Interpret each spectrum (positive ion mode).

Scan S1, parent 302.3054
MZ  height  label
85.065  9999  C5H9O+
117.091  1224  C6H13O2+
186.222  653  C12H28N+
241.236  422
302.306  9604  precursor
-> Ion formula probably C18H40NO2+. Confidence 0.89. Retention 9.1 min.

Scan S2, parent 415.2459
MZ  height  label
81.070  2451  C6H9+
83.086  4179  C6H11+
89.060  1390  C4H9O2+
93.070  1329  C7H9+
95.049  1583  C6H7O+
95.085  1570  C7H11+
98.984  6567  H4O4P+
101.096  4123  C6H13O+
105.070  1330  C8H9+
107.085  2135  C8H11+
109.065  1482  C7H9O+
109.101  1495  C8H13+
119.086  1850  C9H11+
121.065  1197  C8H9O+
121.101  1791  C9H13+
123.080  1306  C8H11O+
125.000  3100  C2H6O4P+
133.101  1356  C10H13+
143.010  9999  C2H8O5P+
145.101  1557  C11H13+
147.117  1163  C11H15+
157.102  1186  C12H13+
161.096  1583  C11H13O+
163.112  1207  C11H15O+
197.058  1244  C6H14O5P+
199.073  8495  C6H16O5P+
243.099  8871  C8H20O6P+
294.279  5273
297.146  3896  C12H26O6P+
299.163  1965  C12H28O6P+
312.290  8476
313.095  1225
343.189  1712  C14H32O7P+
351.148  1889
369.158  1149
397.245  1471
-> Tentatively bis(2-butoxyethyl) 2-(3-hydroxybutoxy)ethyl phosphate, CCCCOCCOP(=O)(OCCOCCCC)OCCOCCC(C)O (C18H39O8P, [M+H]+). Likely class: Organic phosphoric acids and derivatives. Confidence 0.54. Retention 9.1 min.
Candidates for C18H39O8P [M+H]+, with the chance of each: bis(2-butoxyethyl) 2-(3-hydroxybutoxy)ethyl phosphate, CCCCOCCOP(=O)(OCCOCCCC)OCCOCCC(C)O, p=0.54 | bis(2-butoxyethyl) 2-(4-hydroxybutoxy)ethyl phosphate, CCCCOCCOP(=O)(OCCOCCCC)OCCOCCCCO, p=0.10 | bis(2-butoxyethyl) 2-(1-hydroxybutoxy)ethyl phosphate, CCCCOCCOP(=O)(OCCOCCCC)OCCOC(O)CCC, p=0.05 | bis(2-butoxyethyl) 2-(2-hydroxybutoxy)ethyl phosphate, CCCCOCCOP(=O)(OCCOCCCC)OCCOCC(O)CC (in silico), p=0.04 | other, p=0.27

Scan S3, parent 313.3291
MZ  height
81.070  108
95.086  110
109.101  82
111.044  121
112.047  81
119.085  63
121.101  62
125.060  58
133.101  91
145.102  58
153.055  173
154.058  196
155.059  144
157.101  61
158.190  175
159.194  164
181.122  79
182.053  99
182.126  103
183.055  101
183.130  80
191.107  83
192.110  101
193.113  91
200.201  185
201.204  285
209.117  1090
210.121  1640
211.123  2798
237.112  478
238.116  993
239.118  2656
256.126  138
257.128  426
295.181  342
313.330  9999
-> No annotation. Retention 9.3 min.

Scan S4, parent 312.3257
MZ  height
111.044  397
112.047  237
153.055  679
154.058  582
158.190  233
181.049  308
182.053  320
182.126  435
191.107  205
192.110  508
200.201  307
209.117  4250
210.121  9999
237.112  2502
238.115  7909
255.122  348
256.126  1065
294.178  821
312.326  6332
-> Ion formula probably C20H42NO+. Much of the strong signal is not assigned to this ion. Retention 9.3 min.

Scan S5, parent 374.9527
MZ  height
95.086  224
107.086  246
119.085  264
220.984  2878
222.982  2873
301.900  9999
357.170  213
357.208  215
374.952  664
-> Tentative formulas, best first: C16H9BrClN2O2+ (53% of fragment height). Retention 8.9 min.

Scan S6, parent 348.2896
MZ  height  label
91.054  9999  C7H7+
186.112  342
238.253  335
240.269  605  C16H34N+
256.228  2156  C15H30NO2+
256.264  4036  C16H34NO+
307.190  210
312.326  1081
348.291  6940  precursor
-> Ion C22H38NO2+, likely [M]+ of C22H38NO2; structure open. Confidence 0.86. Retention 9.3 min.
Candidates for C22H38NO2 [M]+, with the chance of each: C[N+](C)(CCCCCCCCCCCCC(=O)O)Cc1ccccc1 (in silico), p=0.14 | Benzyl-(1-methoxycarbonyl-undecyl)-dimethyl-ammonium, CCCCCCCCCCC(C(=O)OC)[N+](C)(C)Cc1ccccc1, p=0.12 | other, p=0.74

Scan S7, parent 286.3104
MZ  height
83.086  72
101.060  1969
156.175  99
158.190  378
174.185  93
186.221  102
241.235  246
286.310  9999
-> Ion formula probably C18H40NO+. Retention 9.0 min.

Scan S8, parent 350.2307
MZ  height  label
81.070  264  C6H9+
91.054  647  C7H7+
93.070  241  C7H9+
95.086  255  C7H11+
97.065  117  C6H9O+
97.101  127  C7H13+
107.086  185  C8H11+
109.101  109  C8H13+
119.086  105  C9H11+
121.101  309  C9H13+
139.112  454  C9H15O+
173.096  129  C12H13O+
183.138  1071  C11H19O2+
189.091  112  C12H13O2+
201.148  229  C11H21O3+
212.152  101
220.106  132
226.217  167  C14H28NO+
228.233  255  C14H30NO+
245.174  199  C13H25O4+
258.158  241
258.243  323  C15H32NO2+
286.189  129
287.165  124
288.230  632  C17H31NNaO+
297.185  120
301.144  105
312.327  281
314.184  141
315.162  184
315.196  169
332.191  129
332.226  247
333.172  192
333.232  343
350.231  9999  precursor
-> Ion formula probably C18H33NNaO4+. A better scan would help confirm this. Confidence 0.69. Retention 8.9 min.
Candidates for C18H33NO4 [M+Na]+, with the chance of each: 10-nitrooleic acid, CCCCCCCCC(=CCCCCCCCC(=O)O)[N+](=O)[O-], p=0.07 | 9-nitrooctadecenoic acid, CCCCCCCCC=C(CCCCCCCC(=O)O)[N+](=O)[O-], p=0.03 | other, p=0.90

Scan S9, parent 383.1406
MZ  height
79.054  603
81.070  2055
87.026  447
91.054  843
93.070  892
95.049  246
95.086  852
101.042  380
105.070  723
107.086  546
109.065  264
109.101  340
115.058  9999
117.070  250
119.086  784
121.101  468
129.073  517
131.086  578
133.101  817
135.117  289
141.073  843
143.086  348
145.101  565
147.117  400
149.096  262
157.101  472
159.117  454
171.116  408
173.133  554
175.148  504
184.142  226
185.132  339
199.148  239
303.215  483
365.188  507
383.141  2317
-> By mass alone: 173.133 C13H17+, 145.101 C11H13+, 133.101 C10H13+, 131.086 C10H11+, 119.086 C9H11+, 107.086 C8H11+, 105.070 C8H9+, 95.086 C7H11+, 93.070 C7H9+, 91.054 C7H7+, 81.070 C6H9+, 79.054 C6H7+. Retention 9.0 min.

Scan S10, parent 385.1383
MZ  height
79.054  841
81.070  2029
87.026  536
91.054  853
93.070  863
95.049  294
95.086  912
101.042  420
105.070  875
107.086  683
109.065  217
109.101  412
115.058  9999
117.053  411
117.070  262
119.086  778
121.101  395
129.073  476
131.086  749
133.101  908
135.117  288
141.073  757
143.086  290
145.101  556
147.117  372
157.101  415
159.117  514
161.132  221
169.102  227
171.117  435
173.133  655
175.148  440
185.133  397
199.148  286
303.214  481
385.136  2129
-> By mass alone: 173.133 C13H17+, 159.117 C12H15+, 145.101 C11H13+, 133.101 C10H13+, 131.086 C10H11+, 119.086 C9H11+, 107.086 C8H11+, 105.070 C8H9+, 95.086 C7H11+, 93.070 C7H9+, 91.054 C7H7+, 81.070 C6H9+, 79.054 C6H7+. Retention 9.0 min.

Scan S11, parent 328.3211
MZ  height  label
81.070  601  C6H9+
84.044  207
93.070  210
95.086  628  C7H11+
98.060  344
98.096  366
99.080  556  C6H11O+
107.085  256
123.080  477  C8H11O+
125.096  371
127.112  460  C8H15O+
135.117  247
140.107  2929  C8H14NO+
141.091  509  C8H13O2+
143.107  221
155.143  499  C10H19O+
158.118  9999  C8H16NO2+
176.128  3630
186.221  226
209.117  703
279.124  220
310.238  1107
328.321  6533  precursor
-> Ion C20H42NO2+, likely [M]+ of C20H42NO2; structure open. Confidence 0.78. Retention 8.8 min.
Candidates for C20H42NO2 [M]+, with the chance of each: CCCCCCCC[N+](C)(C)CCCCCCCCCC(=O)O (in silico), p=0.17 | other, p=0.83

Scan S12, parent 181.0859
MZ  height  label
93.070  261
105.034  202
107.049  527  C7H7O+
107.086  404  C8H11+
111.044  1329  C6H7O2+
117.070  241
121.065  767  C8H9O+
121.101  327
125.023  1715  C6H5O3+
125.060  211
126.031  751
135.080  1529  C9H11O+
135.117  242
139.039  9999  C7H7O3+
153.055  584  C8H9O3+
163.075  6894  C10H11O2+
163.111  223
181.086  4956  precursor
-> Ion C10H13O3+, likely [M+H]+ of C10H12O3; structure open. Confidence 0.88. Retention 8.9 min.

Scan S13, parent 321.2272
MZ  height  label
83.086  360
91.054  1683  C7H7+
92.058  812
97.101  391
109.101  249
136.112  1166
137.116  787
171.138  9999  C10H19O2+
183.174  297
184.178  386
213.241  275
-> Tentatively 2-[2-[2-(2-hydroxyethoxy)ethoxy]ethoxy]ethyl octanoate, CCCCCCCC(=O)OCCOCCOCCOCCO or a related isomer (C16H32O6, [M+H]+). Likely class: Fatty Acyls. Confidence 0.50. Retention 9.1 min.
Candidates for C16H32O6 [M+H]+, with the chance of each: 2-[2-[2-(2-hydroxyethoxy)ethoxy]ethoxy]ethyl octanoate, CCCCCCCC(=O)OCCOCCOCCOCCO, p=0.16 | other, p=0.84

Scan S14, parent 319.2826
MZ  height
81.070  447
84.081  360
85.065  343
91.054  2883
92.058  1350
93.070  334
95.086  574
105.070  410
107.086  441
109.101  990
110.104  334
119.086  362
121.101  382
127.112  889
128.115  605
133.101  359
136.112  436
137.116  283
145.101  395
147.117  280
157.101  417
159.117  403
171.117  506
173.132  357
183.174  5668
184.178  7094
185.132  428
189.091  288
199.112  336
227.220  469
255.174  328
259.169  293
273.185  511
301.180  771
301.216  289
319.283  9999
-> Ion formula probably C21H36NO+. The selected precursor is its M+1 isotope peak. Confidence 0.55. Retention 9.1 min.

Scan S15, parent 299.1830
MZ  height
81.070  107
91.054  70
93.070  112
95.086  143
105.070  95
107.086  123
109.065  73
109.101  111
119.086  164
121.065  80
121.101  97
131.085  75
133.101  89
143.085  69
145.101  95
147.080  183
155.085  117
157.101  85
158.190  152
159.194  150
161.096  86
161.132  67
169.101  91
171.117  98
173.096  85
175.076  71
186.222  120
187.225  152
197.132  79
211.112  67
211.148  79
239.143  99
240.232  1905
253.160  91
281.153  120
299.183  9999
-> The ion is C14H28NaO5+. This ion alone may not settle the call. Retention 9.0 min.

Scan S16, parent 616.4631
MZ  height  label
81.070  262
87.044  482  C4H7O2+
89.060  392
97.065  646  C6H9O+
97.101  270
99.080  720  C6H11O+
101.096  617  C6H13O+
107.086  233
115.075  2602  C6H11O2+
117.055  1178  C5H9O3+
117.091  9999  C6H13O2+
125.096  605  C8H13O+
131.070  269
135.117  208
145.086  210
157.122  488  C9H17O2+
175.133  3108  C9H19O3+
229.144  2240  C12H21O4+
233.176  901  C12H25O4+
-> Likely PPG (10), CC(O)COC(C)COC(C)COC(C)COC(C)COC(C)COC(C)COC(C)COC(C)COC(C)CO or a close isomer (C30H62O11, [M+NH4]+). Confidence 0.86. Retention 9.1 min.
Candidates for C30H62O11 [M+NH4]+, with the chance of each: PPG (10), CC(O)COC(C)COC(C)COC(C)COC(C)COC(C)COC(C)COC(C)COC(C)COC(C)CO, p=0.45 | CC(O)COC(C)COC(C)COC(C)COC(C)COCC(C)OCC(C)OCC(C)OCC(C)OCC(C)O, p=0.05 | other, p=0.50

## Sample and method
Source given for the study: environmental samples
MS platform: Q Exactive
Material: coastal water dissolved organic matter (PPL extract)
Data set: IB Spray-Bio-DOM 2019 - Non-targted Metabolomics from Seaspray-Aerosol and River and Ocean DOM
